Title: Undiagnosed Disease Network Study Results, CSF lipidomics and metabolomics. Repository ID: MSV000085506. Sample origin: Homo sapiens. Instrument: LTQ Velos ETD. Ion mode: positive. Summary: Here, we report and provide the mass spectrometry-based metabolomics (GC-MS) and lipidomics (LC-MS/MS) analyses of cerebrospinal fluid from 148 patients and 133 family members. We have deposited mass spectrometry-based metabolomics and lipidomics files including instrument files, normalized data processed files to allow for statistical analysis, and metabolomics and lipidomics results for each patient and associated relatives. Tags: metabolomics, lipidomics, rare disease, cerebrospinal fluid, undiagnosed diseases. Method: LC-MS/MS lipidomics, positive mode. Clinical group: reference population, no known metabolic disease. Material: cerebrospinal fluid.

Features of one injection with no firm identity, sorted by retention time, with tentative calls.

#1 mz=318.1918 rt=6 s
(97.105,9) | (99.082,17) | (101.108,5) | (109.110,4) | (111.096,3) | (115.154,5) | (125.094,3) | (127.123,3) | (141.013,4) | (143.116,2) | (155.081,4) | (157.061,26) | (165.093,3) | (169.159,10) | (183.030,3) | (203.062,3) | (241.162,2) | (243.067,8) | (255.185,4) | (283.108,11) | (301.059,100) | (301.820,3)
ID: The ion is C15H28NO6+. A better scan would help confirm this. Much of the strong signal is not assigned to this ion.

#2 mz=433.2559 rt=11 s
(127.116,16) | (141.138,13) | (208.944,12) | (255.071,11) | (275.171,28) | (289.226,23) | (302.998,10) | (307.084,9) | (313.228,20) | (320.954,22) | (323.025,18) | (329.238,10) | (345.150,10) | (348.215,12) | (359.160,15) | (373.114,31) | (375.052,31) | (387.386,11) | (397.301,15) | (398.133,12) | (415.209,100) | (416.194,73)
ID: By mass alone: 141.138 C8H17N2+.

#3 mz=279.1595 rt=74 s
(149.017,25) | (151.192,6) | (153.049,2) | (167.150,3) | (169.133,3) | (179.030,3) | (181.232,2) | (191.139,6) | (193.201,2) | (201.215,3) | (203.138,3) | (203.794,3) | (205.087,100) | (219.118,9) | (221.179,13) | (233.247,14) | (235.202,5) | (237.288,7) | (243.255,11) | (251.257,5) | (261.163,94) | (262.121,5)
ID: Best ion formula, uncertain: C16H23O4+. A better scan would help confirm this.

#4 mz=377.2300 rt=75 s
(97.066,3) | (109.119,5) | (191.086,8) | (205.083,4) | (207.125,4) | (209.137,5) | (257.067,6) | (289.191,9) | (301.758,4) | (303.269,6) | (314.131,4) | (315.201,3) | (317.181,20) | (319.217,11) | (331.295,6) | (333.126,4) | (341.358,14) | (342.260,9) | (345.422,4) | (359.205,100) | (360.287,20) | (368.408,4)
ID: Best ion formula, uncertain: C20H34NaO5+. A better scan would help confirm this. Much of the strong signal is not assigned to this ion.

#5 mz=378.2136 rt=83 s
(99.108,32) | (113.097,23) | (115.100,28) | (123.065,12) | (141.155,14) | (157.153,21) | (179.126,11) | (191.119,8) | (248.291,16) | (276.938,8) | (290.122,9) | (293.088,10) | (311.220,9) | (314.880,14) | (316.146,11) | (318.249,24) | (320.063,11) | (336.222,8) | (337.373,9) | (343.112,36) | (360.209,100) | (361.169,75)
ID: Best ion formula, uncertain: C17H32NO8+. A better scan would help confirm this. Much of the strong signal is not assigned to this ion.

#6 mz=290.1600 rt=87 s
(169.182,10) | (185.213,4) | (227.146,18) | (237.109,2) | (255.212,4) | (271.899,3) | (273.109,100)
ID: The ion is C13H24NO6+. A better scan would help confirm this. Much of the strong signal is not assigned to this ion.

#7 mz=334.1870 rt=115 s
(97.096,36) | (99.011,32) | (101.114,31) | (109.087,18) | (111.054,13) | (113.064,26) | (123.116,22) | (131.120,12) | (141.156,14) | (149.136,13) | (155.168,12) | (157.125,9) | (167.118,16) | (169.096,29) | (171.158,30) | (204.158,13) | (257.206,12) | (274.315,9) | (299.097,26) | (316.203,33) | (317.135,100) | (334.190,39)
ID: The ion is C15H28NO7+. A better scan would help confirm this. Much of the strong signal is not assigned to this ion.

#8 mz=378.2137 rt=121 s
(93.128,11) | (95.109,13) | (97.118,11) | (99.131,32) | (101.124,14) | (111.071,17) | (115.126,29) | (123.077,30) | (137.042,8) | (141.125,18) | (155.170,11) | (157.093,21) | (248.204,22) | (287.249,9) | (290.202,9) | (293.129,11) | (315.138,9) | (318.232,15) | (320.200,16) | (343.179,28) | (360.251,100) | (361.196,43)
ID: Best ion formula, uncertain: C17H32NO8+. A better scan would help confirm this.

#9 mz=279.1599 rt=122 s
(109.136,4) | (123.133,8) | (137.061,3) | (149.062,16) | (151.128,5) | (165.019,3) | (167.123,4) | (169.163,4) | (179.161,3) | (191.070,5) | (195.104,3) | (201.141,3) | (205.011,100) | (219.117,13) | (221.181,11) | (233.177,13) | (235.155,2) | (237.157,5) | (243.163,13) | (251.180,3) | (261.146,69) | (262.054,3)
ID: Best ion formula, uncertain: C16H23O4+. Much of the strong signal is not assigned to this ion.

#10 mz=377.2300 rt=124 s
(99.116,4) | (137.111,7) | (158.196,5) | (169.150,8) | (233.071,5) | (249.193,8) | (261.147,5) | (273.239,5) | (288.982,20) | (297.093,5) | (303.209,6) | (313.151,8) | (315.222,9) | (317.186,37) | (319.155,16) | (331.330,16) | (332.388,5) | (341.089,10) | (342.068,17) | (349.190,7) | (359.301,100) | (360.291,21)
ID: Best ion formula, uncertain: C20H34NaO5+. A better scan would help confirm this.

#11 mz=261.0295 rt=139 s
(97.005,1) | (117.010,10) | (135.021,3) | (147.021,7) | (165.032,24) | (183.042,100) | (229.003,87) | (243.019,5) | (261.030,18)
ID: Likely metal adduct ion. Estimated probability 0.72.

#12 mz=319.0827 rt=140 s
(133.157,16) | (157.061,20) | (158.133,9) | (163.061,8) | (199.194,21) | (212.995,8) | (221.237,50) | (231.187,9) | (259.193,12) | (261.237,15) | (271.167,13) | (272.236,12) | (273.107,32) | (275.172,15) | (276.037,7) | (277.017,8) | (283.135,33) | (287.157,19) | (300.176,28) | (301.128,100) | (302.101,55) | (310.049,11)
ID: By mass alone: 163.061 C6H11O5+, 157.061 C6H9N2O3+.

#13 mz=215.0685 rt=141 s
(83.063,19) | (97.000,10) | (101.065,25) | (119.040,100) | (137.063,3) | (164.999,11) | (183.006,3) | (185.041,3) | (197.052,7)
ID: Best ion formula, uncertain: C11H12NaO3+. A better scan would help confirm this. Much of the strong signal is not assigned to this ion.

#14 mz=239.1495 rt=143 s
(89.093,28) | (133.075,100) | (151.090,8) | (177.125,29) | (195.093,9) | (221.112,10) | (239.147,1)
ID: The ion is C10H23O6+. A better scan would help confirm this. Much of the strong signal is not assigned to this ion.

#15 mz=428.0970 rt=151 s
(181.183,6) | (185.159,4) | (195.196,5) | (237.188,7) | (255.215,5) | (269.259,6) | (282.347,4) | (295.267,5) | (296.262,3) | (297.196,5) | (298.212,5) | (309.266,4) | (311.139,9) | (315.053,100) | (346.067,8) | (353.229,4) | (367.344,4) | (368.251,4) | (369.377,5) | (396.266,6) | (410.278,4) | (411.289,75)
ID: Best ion formula, uncertain: C21H23BrN3O2+. A better scan would help confirm this. Much of the strong signal is not assigned to this ion.

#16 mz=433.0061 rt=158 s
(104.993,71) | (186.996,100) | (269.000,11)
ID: Likely salt cluster ion: C10H15O10Na6+. Estimated probability 0.87.

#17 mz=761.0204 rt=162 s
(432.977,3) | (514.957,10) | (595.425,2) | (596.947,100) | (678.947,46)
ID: Likely salt cluster ion: C18H27O18Na10+. A better scan would help confirm this. Estimated probability 0.84.

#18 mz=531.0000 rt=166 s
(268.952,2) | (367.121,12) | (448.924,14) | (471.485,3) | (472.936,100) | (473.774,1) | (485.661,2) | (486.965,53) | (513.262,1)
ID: Likely inorganic or metal-containing ion. Estimated probability 0.65.

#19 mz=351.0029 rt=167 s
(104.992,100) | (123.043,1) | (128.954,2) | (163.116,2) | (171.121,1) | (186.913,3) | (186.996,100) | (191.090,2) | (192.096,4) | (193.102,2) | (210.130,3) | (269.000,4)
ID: Likely salt cluster ion: C8H12O8Na5+. Estimated probability 0.97.

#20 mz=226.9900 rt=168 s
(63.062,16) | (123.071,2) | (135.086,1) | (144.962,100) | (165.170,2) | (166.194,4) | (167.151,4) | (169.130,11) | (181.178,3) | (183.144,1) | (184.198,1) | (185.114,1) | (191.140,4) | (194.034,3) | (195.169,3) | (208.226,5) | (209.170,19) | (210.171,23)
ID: Likely inorganic or metal-containing ion. A better scan would help confirm this. Estimated probability 0.56.

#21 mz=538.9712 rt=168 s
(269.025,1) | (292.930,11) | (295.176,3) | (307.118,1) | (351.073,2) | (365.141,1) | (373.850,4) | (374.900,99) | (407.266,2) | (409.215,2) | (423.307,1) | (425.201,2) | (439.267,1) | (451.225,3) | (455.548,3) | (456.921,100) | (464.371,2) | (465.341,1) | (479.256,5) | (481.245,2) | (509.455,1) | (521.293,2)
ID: Likely inorganic or metal-containing ion. A better scan would help confirm this. Estimated probability 0.78.

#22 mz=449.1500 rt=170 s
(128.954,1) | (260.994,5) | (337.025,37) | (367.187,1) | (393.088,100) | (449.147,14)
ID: Candidate ion formulas, none certain: C20H25N4O6S+ (score 0.35, explains 89%). Mass differences fit C4H8 to 393.088.
